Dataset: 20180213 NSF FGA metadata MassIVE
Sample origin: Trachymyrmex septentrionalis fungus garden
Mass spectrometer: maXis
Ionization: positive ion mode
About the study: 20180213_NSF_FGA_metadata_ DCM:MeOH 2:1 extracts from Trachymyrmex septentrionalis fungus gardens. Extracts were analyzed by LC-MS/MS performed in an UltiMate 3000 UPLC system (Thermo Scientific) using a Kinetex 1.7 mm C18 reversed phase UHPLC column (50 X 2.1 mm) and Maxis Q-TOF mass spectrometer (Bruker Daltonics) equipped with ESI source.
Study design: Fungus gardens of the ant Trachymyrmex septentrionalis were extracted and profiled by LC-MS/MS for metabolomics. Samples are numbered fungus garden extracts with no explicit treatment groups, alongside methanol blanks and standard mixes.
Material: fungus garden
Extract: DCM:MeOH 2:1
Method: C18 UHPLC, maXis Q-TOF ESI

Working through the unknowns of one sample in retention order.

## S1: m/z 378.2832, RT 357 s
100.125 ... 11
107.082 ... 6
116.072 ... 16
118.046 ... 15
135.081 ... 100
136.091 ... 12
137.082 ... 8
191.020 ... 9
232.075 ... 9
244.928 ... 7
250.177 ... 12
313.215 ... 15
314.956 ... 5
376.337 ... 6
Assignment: Small ions: 135.081 C9H11O+, 116.072 C5H10NO2+. Ranked ion formulas (unconfirmed): C19H40NO6+ 0.35. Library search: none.

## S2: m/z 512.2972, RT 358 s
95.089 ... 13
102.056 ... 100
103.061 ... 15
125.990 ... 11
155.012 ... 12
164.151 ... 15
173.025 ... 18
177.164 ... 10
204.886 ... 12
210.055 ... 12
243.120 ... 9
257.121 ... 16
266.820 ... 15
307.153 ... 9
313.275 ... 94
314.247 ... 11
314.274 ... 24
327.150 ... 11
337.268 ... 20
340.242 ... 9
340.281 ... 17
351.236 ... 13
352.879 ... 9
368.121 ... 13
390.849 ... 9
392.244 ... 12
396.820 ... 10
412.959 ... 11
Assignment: Best ion formula, uncertain: C23H47NO9P+. Class: Glycerophospholipids. Estimated probability 0.59.
Ranked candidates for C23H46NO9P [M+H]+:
CCCCCCCCCCCCCCCC(=O)OCC(O)COP(=O)(O)OC(C)C(N)C(=O)O, p=20%
CCCCCCCCCCCCCC(C)C(=O)OCC(O)COP(=O)(O)OC(C)C(N)C(=O)O, p=9%
not listed, p=71%
Peak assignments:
102.056 C4H8NO2+
177.164 C13H21+
210.055 C13H8NO2+
313.275 C19H37O3+
314.247 C21H32NO+
392.244 C22H34NO5+

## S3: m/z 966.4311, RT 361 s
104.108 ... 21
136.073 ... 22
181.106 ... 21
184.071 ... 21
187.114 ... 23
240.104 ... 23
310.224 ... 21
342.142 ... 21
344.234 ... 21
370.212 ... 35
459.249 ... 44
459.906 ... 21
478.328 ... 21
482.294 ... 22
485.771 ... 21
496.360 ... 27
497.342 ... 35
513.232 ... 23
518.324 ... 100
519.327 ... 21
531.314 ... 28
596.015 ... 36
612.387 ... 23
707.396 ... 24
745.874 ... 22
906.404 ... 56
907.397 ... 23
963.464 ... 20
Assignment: Losses from the precursor: C2H4O2 to 906.404. Small ions: 104.108 C5H14NO+. Often a marker: 104.108 (choline); isomers are possible. Formula: undetermined. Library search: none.

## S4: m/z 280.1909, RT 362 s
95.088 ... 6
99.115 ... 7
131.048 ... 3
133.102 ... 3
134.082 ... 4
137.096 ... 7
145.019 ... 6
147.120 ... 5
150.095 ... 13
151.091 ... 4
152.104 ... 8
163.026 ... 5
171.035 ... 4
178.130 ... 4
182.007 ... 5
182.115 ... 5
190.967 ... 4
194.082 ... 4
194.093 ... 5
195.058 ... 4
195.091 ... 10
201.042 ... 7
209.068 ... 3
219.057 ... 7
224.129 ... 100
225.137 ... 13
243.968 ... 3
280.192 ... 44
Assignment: Ion C16H26NO3+, likely [M+H]+ of C16H25NO3; structure open. Estimated probability 0.86.
Ranked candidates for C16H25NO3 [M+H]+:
Axomadol, COc1cccc(C2(O)CC(O)CCC2CN(C)C)c1, p=14%
not listed, p=86%
Peak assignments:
99.115 C7H15+
134.082 C5H12NO3+
137.096 C9H13O+
194.082 C10H12NO3+
224.129 C12H18NO3+
280.192 precursor

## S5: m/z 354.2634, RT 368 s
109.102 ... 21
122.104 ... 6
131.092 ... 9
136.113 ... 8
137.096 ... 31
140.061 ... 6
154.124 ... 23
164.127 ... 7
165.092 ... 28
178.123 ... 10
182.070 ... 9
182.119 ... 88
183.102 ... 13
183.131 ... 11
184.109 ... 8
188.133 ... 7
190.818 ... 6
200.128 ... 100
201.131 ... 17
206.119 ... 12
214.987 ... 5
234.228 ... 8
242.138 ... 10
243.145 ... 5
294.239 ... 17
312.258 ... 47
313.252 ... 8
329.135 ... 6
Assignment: Ion formula C20H36NO4+; adduct and structure open. This scan alone may not settle the call.

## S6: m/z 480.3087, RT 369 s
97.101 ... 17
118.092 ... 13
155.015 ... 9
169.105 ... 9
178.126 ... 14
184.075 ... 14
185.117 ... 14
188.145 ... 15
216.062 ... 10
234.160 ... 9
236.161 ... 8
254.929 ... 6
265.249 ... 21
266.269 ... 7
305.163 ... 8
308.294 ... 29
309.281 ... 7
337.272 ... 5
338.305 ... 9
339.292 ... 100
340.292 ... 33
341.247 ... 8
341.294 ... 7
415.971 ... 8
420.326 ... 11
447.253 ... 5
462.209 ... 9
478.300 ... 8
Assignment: Best ion formula, uncertain: C23H47NO7P+. This scan alone may not settle the call.

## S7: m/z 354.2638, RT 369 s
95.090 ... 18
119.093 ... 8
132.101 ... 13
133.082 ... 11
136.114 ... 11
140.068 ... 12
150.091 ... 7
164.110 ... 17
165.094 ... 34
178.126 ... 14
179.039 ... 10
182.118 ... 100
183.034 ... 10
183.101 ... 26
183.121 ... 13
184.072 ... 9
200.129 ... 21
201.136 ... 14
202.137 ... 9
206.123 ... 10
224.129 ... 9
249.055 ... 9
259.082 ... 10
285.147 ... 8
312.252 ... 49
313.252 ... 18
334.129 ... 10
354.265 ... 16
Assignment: Ion C20H36NO4+, likely [M+H]+ of C20H35NO4; structure open. Estimated probability 0.75.
Peak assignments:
132.101 C6H14NO2+
150.091 C9H12NO+
182.118 C10H16NO2+
183.101 C10H15O3+
200.129 C10H18NO3+
224.129 C12H18NO3+
312.252 C18H34NO3+
354.265 precursor

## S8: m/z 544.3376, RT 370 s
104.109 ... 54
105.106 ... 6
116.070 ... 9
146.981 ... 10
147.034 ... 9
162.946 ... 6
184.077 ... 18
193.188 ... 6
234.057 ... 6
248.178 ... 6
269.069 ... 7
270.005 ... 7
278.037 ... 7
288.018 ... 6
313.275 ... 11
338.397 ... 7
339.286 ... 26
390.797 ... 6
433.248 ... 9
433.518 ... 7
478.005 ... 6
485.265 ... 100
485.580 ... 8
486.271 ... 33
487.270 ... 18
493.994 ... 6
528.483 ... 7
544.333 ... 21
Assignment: A weak lead: LPC 20:4, C28H50NO7P, [M+H]+. Estimated probability 0.58.
Peak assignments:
116.070 C5H10NO2+
184.077 C12H10NO+
313.275 C19H37O3+
339.286 C21H39O3+
433.248 C25H38O4P+
485.265 C25H42O7P+
544.333 precursor

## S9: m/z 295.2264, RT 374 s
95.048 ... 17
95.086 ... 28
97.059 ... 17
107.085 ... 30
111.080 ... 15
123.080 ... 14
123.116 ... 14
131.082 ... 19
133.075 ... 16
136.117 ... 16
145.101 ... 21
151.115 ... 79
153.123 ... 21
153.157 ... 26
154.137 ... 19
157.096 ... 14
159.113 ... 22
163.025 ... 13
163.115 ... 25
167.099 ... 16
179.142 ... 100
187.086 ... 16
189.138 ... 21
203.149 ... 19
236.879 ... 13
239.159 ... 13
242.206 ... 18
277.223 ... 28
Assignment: Ion formula C18H31O3+; adduct and structure open. Much of the strong signal is not assigned to this ion.

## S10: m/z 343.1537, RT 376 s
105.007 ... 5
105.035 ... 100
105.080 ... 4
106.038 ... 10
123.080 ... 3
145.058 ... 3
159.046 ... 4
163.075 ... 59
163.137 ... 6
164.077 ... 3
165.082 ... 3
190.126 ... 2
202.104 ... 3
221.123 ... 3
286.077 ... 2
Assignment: [M+H]+ of C20H22O5, probably Di(propylene glycol) dibenzoate, CC(COCC(C)OC(=O)c1ccccc1)OC(=O)c1ccccc1. This scan alone may not settle the call. Estimated probability 0.72.
Ranked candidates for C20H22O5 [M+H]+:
Di(propylene glycol) dibenzoate, CC(COCC(C)OC(=O)c1ccccc1)OC(=O)c1ccccc1, p=72%
2-(2-benzoyloxypropoxy)propyl benzoate, CC(COC(=O)c1ccccc1)OCC(C)OC(=O)c1ccccc1, p=8%
3-(2-benzoyloxypropoxy)propyl benzoate, CC(COCCCOC(=O)c1ccccc1)OC(=O)c1ccccc1, p=5%
3-(3-benzoyloxypropoxy)propyl benzoate, O=C(OCCCOCCCOC(=O)c1ccccc1)c1ccccc1, p=3%
not listed, p=12%
Peak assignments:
105.035 C7H5O+ benzoyl
163.075 C10H11O2+ (*CC(C)OC(=O)c1ccccc1)

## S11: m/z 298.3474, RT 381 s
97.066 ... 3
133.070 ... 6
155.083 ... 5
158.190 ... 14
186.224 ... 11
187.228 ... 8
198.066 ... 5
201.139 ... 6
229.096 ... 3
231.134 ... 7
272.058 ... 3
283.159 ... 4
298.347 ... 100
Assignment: Best ion formula, uncertain: C20H44N+.

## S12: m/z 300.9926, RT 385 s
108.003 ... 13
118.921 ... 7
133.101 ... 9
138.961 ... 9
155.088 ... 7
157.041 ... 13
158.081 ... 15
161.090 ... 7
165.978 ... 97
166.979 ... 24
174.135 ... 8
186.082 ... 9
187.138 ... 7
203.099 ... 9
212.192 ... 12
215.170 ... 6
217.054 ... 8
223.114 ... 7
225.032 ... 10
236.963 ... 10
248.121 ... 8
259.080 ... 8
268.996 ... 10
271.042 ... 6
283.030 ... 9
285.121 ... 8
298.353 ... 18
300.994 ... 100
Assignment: Ion C14H9N2S3+, likely [M+H]+ of C14H8N2S3; structure open. This scan alone may not settle the call. Estimated probability 0.91.
Ranked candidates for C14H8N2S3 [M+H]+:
2-(1,3-benzothiazol-2-ylsulfanyl)-1,3-benzothiazole, c1ccc2sc(Sc3nc4ccccc4s3)nc2c1, p=32%
1-isothiocyanato-4-(4-isothiocyanatophenyl)sulfanylbenzene, S=C=Nc1ccc(Sc2ccc(N=C=S)cc2)cc1, p=6%
not listed, p=62%
Peak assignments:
165.978 C7H4NS2+
300.994 precursor

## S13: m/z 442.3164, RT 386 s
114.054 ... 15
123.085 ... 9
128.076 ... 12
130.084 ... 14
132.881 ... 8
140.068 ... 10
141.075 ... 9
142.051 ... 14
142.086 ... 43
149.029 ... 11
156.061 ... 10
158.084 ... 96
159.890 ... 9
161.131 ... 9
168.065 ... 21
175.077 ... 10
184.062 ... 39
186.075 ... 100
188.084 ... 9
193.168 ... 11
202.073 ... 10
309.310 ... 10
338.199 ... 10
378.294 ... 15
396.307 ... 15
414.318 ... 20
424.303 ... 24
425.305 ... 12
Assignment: Best ion formula, uncertain: C24H44NO6+. This scan alone may not settle the call. Estimated probability 0.78.
Peak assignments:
114.054 C5H8NO2+
142.086 C7H12NO2+
161.131 C12H17+
168.065 C8H10NO3+
186.075 C8H12NO4+
396.307 C23H42NO4+
414.318 C23H44NO5+
424.303 C24H42NO5+

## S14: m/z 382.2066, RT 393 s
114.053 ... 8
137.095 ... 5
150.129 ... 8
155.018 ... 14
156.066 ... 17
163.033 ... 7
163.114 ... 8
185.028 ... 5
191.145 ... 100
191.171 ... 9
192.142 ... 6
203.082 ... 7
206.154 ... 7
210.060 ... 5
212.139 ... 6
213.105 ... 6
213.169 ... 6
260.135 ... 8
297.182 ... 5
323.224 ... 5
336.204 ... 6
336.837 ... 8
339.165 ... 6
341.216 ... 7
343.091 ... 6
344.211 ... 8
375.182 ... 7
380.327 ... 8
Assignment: Best ion formula, uncertain: C20H32NO4S+. This scan alone may not settle the call. Estimated probability 0.71.
Peak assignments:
137.095 C9H13O+
156.066 C7H10NO3+
163.114 C8H19OS+
185.028 C8H9O3S+
191.145 C10H23OS+
192.142 C9H22NOS+
206.154 C13H20NO+
297.182 C20H25O2+

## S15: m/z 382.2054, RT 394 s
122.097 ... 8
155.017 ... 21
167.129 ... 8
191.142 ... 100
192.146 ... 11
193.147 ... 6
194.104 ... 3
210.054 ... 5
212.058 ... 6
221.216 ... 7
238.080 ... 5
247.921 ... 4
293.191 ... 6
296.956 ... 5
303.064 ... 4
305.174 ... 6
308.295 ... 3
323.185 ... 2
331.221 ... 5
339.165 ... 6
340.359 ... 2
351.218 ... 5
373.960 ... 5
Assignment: Best ion formula, uncertain: C20H32NO4S+. This scan alone may not settle the call. Estimated probability 0.71.
Peak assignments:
122.097 C8H12N+
155.017 C7H7O2S+
191.142 C13H19O+
293.191 C18H29OS+
305.174 C18H25O4+
